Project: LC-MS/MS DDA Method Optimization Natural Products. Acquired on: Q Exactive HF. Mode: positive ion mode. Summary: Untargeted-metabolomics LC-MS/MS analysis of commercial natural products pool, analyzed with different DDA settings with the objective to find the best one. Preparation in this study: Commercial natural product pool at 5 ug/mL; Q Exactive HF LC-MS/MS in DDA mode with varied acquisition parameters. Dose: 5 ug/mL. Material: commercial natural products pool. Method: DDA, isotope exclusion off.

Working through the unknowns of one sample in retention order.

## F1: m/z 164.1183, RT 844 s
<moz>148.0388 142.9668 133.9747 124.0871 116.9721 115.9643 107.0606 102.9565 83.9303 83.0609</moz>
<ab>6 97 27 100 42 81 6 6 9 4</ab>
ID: Tentative composition C9H14N3+. This scan alone may not settle the call. Some main peaks are unassigned, so the spectrum may be mixed.

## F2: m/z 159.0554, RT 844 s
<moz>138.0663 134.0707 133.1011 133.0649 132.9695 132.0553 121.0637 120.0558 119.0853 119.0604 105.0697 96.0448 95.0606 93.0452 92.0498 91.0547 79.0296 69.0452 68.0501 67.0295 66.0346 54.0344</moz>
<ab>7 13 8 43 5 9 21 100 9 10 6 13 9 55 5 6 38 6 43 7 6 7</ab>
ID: Fragments with one fitting formula: 119.0604 C7H7N2+, 95.0606 C5H7N2+, 93.0452 C5H5N2+, 91.0547 C7H7+, 79.0296 C4H3N2+, 67.0295 C3H3N2+.

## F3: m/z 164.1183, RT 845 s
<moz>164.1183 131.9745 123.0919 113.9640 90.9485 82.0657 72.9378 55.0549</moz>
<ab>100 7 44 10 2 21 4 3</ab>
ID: Composition C9H14N3+; not identified further. This scan alone may not settle the call. Confidence 0.96.
Assigned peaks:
  164.1183 = precursor
  123.0919 = C7H11N2+ (C2H3N lost)
  82.0657 = C5H8N+ (C4H6N2 lost)
  55.0549 = C4H7+

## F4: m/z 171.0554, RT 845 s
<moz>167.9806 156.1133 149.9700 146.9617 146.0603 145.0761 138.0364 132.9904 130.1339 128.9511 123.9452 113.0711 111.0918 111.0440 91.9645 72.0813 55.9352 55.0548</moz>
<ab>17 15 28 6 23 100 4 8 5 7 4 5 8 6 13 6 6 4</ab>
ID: Composition C10H7N2O+; not identified further. May be an in-source fragment. Some main peaks are unassigned, so the spectrum may be mixed.

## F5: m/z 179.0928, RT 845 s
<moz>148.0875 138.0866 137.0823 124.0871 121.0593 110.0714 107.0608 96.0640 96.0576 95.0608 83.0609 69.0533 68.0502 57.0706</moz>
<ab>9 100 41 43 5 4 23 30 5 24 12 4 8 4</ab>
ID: Likely formula C8H10N4O ([M+H]+, ion C8H11N4O+). This scan alone may not settle the call. Confidence 0.85.
Assigned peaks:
  137.0823 = C6H9N4+ (C2H2O lost)
  124.0871 = C6H10N3+ (C2HNO lost)
  110.0714 = C5H8N3+ (C3H3NO lost)
  107.0608 = C6H7N2+ (C2H4N2O lost)
  95.0608 = C5H7N2+ (C3H4N2O lost)
  83.0609 = C4H7N2+ (C4H4N2O lost)
  68.0502 = C4H6N+
  57.0706 = C4H9+

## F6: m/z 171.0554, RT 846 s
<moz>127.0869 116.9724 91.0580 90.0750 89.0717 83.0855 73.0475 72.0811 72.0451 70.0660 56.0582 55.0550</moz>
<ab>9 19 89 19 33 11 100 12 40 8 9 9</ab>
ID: Composition C10H7N2O+; not identified further. May be an in-source fragment. Some main peaks are unassigned, so the spectrum may be mixed.

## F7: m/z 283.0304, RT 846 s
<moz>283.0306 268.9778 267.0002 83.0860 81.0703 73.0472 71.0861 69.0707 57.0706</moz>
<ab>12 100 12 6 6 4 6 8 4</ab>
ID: Likely inorganic or metal-containing ion. This scan alone may not settle the call. Confidence 0.78.

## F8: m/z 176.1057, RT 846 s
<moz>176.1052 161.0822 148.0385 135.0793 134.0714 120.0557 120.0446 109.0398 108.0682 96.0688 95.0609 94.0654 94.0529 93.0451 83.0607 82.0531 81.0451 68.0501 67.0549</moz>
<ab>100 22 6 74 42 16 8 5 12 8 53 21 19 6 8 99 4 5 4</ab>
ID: Fragments with one fitting formula: 161.0822 C8H9N4+, 134.0714 C7H8N3+, 120.0557 C6H6N3+, 94.0654 C6H8N+.
